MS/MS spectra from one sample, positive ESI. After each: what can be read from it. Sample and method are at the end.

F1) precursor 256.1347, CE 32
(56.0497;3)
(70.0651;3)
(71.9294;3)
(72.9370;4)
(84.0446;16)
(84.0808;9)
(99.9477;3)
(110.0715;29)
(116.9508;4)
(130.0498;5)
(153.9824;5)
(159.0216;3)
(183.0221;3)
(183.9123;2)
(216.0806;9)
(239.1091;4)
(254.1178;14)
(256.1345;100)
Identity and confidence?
Likely iron adduct ion: FeC10H24N4+. Estimated probability 0.88. RT = 27 s

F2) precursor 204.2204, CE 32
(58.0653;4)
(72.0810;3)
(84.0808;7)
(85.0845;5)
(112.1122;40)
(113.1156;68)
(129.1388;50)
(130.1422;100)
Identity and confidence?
Low-mass fragments fit 129.1388 C7H17N2+. The spectrum may be mixed. RT = 27 s

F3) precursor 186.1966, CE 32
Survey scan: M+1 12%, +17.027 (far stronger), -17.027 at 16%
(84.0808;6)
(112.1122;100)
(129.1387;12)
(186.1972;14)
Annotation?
Ion C10H24N3+, likely [M+H]+ of C10H23N3; structure open. Estimated probability 0.86. RT = 27 s.
Annotated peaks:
  m/z 84.0808 C5H10N+
  m/z 112.1122 C7H14N+ (loss of C3H10N2)
  m/z 129.1387 C7H17N2+ (loss of C3H7N)
  m/z 186.1972 C10H24N3+ precursor

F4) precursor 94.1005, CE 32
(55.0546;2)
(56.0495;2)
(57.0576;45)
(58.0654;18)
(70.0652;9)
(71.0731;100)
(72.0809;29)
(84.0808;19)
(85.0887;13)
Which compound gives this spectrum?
No confident match or formula. The spectrum may be mixed. RT = 27 s

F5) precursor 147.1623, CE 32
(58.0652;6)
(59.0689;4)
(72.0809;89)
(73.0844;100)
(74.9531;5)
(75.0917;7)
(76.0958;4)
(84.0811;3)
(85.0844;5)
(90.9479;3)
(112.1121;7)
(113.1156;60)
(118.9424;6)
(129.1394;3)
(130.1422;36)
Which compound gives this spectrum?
Low-mass fragments fit 75.0917 C3H11N2+, 72.0809 C4H10N+, 58.0652 C3H8N+. The spectrum may be mixed. RT = 27 s

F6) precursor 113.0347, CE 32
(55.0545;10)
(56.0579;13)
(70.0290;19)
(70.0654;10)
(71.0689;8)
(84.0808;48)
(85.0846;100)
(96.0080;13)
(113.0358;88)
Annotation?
Ion C4H5N2O2+, likely [M+H]+ of C4H4N2O2; structure open. The spectrum may be mixed. RT = 27 s

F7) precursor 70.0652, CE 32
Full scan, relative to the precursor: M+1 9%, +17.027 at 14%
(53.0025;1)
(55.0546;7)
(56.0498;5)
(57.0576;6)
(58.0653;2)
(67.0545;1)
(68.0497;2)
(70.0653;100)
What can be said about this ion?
Best ion formula, uncertain: C4H8N+. Estimated probability 0.59. RT = 27 s.
Annotated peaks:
  m/z 56.0498 C3H6N+ (loss of CH2)
  m/z 70.0653 C4H8N+ precursor

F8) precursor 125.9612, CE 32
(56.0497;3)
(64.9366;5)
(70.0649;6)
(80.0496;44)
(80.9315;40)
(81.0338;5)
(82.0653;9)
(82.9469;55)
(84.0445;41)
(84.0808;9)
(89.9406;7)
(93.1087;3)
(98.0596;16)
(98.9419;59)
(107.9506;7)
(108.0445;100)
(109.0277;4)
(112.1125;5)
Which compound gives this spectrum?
Not annotated. The spectrum may be mixed. RT = 27 s

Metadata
Species: Homo sapiens
Instrument: Thermo Q Exactive HF-X Orbitrap
This injection: material: seminal plasma; birth outcome: Live birth; clinical group: normal semen quality; seminal quality: NSQ; chromatography: Reversed phase; Acquity UPLC HSS T3 C18 (100 x 2.1mm, 1.8um)
Study: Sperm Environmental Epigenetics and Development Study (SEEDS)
